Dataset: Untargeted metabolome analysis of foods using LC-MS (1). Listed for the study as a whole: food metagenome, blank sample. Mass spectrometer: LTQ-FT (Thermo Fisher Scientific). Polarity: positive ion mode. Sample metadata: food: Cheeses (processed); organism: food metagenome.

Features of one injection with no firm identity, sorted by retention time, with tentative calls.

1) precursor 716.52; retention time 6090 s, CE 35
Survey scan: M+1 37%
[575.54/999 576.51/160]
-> Best ion formula, uncertain: C39H75NO8P+. A better scan would help confirm this.

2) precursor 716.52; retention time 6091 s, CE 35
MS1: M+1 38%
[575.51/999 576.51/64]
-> Best ion formula, uncertain: C39H75NO8P+. Class: Glycerophospholipids.

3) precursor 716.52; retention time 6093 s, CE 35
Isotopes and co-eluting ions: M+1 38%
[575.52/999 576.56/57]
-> Best ion formula, uncertain: C39H75NO8P+. A better scan would help confirm this.

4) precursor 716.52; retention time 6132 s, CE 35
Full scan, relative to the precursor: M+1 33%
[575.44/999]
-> Best ion formula, uncertain: C39H75NO8P+. A better scan would help confirm this.

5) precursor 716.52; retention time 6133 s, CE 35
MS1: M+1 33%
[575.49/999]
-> Best ion formula, uncertain: C39H75NO8P+. A better scan would help confirm this.

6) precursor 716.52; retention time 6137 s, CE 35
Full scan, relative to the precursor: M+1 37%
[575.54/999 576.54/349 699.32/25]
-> Best ion formula, uncertain: C39H75NO8P+. A better scan would help confirm this.

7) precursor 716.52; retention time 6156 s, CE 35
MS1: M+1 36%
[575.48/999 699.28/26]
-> Best ion formula, uncertain: C39H75NO8P+.

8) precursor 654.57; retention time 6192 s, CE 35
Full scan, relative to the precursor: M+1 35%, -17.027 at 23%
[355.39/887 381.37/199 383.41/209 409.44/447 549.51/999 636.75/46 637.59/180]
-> Best ion formula, uncertain: C39H76NO6+. A better scan would help confirm this.

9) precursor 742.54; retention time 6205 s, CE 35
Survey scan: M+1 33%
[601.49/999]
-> Best ion formula, uncertain: C41H77NO8P+. A better scan would help confirm this.

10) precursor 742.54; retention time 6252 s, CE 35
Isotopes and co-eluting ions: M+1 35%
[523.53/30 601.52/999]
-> Best ion formula, uncertain: C41H77NO8P+.

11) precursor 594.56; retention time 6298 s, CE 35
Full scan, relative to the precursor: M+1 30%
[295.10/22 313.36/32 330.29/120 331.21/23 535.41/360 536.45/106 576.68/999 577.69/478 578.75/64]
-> Likely inorganic or metal-containing ion. A better scan would help confirm this.

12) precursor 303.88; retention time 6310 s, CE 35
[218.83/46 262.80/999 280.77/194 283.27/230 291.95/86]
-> Likely inorganic or metal-containing ion.

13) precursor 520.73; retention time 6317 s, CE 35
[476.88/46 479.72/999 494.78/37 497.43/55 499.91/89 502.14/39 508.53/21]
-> Likely inorganic or metal-containing ion.

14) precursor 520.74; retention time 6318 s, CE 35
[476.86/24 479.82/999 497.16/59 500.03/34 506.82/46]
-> Likely inorganic or metal-containing ion. The spectrum may be mixed.

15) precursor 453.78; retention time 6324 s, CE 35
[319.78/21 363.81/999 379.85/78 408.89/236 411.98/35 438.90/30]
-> Likely inorganic or metal-containing ion. A better scan would help confirm this.

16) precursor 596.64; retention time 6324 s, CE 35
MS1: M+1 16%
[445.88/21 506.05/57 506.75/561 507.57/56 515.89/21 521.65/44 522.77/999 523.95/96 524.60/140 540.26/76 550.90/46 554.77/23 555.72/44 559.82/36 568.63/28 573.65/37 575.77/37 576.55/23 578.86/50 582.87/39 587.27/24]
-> Likely inorganic or metal-containing ion.

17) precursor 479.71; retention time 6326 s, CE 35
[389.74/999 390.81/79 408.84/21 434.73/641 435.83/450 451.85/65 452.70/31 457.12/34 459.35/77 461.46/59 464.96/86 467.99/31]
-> Likely inorganic or metal-containing ion. The spectrum may be mixed.

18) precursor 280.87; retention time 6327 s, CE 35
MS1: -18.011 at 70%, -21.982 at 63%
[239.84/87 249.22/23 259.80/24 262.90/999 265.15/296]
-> Likely inorganic or metal-containing ion.

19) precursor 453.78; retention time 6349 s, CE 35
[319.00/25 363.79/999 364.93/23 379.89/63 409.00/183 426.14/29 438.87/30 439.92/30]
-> Likely inorganic or metal-containing ion.
